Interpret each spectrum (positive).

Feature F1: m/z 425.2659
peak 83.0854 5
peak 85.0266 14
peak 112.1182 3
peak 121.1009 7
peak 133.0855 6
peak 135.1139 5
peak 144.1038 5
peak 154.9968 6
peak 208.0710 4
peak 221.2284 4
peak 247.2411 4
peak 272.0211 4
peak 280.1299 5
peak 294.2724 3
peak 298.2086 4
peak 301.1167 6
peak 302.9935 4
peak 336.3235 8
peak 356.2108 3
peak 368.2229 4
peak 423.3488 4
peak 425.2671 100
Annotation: Ion formula probably C27H37O4+. A better scan would help confirm this. Eluted at 6.6 min.

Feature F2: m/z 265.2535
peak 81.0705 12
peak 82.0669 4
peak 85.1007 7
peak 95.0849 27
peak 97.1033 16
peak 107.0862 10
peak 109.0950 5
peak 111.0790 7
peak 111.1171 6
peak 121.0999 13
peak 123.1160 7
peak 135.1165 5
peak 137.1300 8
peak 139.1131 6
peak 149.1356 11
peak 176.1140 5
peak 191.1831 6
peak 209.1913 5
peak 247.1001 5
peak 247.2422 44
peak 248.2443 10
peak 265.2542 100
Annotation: Losses from the precursor: H2O to 247.2422. Low-mass fragments fit 135.1165 C10H15+, 111.1171 C8H15+, 107.0862 C8H11+, 95.0849 C7H11+, 85.1007 C6H13+, 81.0705 C6H9+. Formula: undetermined. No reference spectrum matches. Eluted at 6.4 min.

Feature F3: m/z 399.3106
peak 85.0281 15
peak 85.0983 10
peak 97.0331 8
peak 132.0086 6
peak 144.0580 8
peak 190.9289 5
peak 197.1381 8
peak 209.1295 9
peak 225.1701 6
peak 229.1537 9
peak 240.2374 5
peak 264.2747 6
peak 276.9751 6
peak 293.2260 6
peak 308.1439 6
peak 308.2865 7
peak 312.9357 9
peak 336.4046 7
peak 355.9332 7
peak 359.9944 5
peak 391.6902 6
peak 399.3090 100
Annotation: Ion formula probably C21H44NaO5+. Another ion of the same compound would help confirm this. Eluted at 6.6 min.

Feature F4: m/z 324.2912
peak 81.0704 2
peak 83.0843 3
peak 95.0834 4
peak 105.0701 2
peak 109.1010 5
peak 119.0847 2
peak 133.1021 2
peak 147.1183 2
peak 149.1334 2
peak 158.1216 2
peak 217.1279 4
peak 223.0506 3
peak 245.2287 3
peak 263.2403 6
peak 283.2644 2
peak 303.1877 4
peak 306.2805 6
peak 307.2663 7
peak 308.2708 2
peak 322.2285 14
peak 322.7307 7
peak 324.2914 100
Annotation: Losses from the precursor: H2O to 306.2805. Composition C20H38NO2+; not identified further. A better scan would help confirm this. Eluted at 6.4 min.

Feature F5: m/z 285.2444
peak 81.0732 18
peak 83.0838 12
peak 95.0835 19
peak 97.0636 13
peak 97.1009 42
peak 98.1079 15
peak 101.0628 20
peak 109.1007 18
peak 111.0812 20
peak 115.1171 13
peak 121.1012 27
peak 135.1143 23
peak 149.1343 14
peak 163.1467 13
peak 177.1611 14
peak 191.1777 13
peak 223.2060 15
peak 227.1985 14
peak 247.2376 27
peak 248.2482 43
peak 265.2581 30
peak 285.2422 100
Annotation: Composition C17H33O3+; not identified further. A better scan would help confirm this. Eluted at 6.4 min.

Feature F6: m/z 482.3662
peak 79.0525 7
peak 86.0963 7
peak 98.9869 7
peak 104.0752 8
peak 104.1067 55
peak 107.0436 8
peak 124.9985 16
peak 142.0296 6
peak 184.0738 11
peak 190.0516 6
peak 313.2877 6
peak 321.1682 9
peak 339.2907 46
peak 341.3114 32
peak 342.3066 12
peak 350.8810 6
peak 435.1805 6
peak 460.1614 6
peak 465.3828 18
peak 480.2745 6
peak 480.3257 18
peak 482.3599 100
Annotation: Low-mass fragments fit 104.1067 C5H14NO+, 86.0963 C5H12N+. Often a marker: 104.1067 (choline); isomers are possible. Formula: undetermined. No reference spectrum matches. Eluted at 6.6 min.

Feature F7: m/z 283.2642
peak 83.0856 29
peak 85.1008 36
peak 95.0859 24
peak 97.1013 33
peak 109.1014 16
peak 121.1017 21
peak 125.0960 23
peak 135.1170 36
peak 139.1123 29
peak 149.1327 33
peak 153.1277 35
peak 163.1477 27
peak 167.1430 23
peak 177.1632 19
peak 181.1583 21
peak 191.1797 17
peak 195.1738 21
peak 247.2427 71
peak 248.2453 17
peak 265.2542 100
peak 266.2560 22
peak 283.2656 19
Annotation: Losses from the precursor: 2 H2O to 247.2427. Peaks explained: 247.2427 C18H31+, 135.1170 C10H15+, 85.1008 C6H13+. Composition C18H35O2+; not identified further. Eluted at 6.4 min.

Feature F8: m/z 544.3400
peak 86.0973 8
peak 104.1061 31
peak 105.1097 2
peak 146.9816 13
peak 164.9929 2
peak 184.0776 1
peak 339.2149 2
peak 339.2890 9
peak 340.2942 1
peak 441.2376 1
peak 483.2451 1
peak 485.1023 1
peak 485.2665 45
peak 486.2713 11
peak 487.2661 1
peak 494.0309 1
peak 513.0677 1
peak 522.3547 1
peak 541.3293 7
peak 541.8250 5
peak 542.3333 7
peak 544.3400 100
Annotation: Losses from the precursor: C3H9N to 485.2665. Composition C26H52NNaO7P+; not identified further. Eluted at 6.3 min.

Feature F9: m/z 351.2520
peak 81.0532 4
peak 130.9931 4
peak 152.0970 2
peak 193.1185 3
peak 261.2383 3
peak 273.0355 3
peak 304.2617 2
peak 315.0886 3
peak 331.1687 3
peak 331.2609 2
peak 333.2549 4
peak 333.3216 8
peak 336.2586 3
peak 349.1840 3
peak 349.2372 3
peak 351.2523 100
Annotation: Composition C19H36NaO4+; not identified further. Another ion of the same compound would help confirm this. Eluted at 6.6 min.

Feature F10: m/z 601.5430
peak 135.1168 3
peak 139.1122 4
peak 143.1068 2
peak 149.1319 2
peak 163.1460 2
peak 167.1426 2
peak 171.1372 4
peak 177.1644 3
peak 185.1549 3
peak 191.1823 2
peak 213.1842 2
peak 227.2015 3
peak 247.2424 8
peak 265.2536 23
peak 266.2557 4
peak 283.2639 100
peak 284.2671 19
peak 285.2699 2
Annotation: Ion formula probably C36H73O6+. A better scan would help confirm this. Eluted at 6.3 min.

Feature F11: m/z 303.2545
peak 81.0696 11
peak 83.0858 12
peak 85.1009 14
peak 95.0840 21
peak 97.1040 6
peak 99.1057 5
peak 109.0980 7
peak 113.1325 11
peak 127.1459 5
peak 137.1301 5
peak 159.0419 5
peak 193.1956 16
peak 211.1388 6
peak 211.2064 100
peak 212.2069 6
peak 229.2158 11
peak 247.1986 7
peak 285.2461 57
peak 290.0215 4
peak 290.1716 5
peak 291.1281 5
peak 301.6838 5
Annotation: Tentatively the lipid MG 14:0 (C17H34O4, [M+H]+). Eluted at 6.4 min.

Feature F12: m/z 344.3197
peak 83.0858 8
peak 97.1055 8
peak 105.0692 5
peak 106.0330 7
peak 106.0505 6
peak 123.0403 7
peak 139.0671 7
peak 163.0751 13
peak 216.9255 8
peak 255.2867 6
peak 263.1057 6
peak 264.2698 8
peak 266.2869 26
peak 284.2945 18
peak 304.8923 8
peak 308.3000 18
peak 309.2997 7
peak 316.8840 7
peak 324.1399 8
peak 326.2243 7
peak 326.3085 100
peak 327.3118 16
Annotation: Losses from the precursor: H2O to 326.3085. Composition C20H42NO3+; not identified further. A better scan would help confirm this. Eluted at 6.4 min.

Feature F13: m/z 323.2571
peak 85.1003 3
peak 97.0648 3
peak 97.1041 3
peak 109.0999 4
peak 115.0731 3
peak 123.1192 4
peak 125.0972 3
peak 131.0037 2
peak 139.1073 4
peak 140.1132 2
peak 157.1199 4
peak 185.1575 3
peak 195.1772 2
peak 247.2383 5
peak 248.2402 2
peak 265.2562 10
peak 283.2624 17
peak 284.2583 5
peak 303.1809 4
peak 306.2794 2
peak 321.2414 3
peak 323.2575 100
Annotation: Composition C20H35O3+; not identified further. A better scan would help confirm this. Eluted at 6.4 min.

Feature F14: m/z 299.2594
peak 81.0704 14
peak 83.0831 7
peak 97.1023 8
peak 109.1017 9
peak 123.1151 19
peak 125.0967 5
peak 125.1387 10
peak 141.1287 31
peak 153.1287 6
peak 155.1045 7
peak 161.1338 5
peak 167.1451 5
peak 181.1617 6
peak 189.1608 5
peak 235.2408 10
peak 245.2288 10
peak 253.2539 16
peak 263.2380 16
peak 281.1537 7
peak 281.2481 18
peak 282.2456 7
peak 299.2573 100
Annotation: Losses from the precursor: H2O to 281.2481, 2 H2O to 263.2380, CH2O2 to 253.2539, CH2O2 + H2O to 235.2408. Main product ions: 281.2481 C18H33O2+, 263.2380 C18H31O+, 123.1151 C9H15+. Composition C18H35O3+; not identified further. Eluted at 6.5 min.

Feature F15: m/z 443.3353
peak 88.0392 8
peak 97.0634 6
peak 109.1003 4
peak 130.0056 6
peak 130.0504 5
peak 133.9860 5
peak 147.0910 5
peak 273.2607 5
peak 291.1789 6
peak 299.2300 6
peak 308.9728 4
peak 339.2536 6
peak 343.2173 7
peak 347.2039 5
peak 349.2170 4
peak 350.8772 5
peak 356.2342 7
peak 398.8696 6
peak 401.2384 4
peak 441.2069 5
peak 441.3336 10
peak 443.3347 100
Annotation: Composition C23H48NaO6+; not identified further. Another ion of the same compound would help confirm this. Eluted at 6.6 min.

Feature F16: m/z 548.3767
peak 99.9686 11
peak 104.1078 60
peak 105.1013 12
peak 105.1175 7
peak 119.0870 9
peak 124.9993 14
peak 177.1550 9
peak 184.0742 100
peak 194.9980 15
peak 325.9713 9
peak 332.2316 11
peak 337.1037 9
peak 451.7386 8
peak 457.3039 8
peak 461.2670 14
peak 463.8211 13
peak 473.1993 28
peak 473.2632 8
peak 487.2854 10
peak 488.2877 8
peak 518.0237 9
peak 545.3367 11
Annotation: Likely the lipid LPC 20:2 (C28H54NO7P, [M+H]+). A better scan would help confirm this. Eluted at 6.6 min.

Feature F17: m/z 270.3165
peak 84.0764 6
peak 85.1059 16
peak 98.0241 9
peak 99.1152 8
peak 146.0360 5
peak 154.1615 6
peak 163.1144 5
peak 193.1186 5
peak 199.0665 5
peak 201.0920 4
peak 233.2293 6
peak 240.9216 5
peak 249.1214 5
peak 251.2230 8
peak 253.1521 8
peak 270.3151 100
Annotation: Ion formula probably C18H40N+. Eluted at 6.5 min.

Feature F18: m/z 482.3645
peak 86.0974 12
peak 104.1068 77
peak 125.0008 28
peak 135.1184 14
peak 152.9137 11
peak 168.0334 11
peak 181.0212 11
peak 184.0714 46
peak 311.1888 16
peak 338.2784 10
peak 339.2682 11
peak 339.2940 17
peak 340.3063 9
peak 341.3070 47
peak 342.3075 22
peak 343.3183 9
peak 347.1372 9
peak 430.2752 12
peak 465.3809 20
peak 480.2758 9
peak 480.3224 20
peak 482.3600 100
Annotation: Composition C24H53NO6P+; not identified further. A better scan would help confirm this. Eluted at 6.6 min.

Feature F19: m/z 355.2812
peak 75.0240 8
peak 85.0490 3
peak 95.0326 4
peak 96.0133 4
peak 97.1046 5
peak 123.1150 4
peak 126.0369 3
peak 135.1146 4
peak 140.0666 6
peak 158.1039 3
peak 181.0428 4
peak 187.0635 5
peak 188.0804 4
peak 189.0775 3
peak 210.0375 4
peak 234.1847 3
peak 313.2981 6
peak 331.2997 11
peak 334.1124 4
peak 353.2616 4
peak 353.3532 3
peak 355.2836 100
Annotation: Composition C19H40NaO4+; not identified further. Another ion of the same compound would help confirm this. Eluted at 6.6 min.

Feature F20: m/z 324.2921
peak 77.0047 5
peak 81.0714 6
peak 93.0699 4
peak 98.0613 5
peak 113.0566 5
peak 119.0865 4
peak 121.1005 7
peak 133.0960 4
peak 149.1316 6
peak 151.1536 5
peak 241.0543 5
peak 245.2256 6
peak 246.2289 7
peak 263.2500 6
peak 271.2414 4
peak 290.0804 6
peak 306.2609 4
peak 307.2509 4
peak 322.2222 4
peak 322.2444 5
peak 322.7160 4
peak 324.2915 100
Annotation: Composition C20H38NO2+; not identified further. A better scan would help confirm this. Eluted at 6.4 min.

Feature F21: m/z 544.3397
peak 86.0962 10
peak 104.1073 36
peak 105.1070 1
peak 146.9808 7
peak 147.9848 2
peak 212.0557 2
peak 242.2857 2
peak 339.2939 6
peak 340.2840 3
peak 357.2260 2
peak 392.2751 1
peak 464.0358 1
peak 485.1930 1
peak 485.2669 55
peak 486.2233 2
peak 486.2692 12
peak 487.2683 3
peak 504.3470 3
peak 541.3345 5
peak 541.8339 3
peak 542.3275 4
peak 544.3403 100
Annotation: Composition C26H52NNaO7P+; not identified further. Eluted at 6.3 min.

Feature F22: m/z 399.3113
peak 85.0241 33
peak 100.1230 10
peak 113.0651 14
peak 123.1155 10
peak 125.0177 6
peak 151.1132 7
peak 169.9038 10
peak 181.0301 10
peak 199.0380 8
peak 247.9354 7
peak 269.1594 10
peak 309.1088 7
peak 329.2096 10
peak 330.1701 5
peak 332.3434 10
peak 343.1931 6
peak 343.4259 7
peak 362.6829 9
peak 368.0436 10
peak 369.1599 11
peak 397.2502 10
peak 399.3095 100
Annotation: Ion formula probably C21H44NaO5+. Another ion of the same compound would help confirm this. Eluted at 6.5 min.

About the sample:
Source: Homo sapiens
MS platform: impact
Clinical group: healthy
Material: feces
Method: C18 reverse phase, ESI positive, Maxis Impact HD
Extract: ethanol-water (9:1)
Time: day 12
Title: Malawi Legume Study
Repository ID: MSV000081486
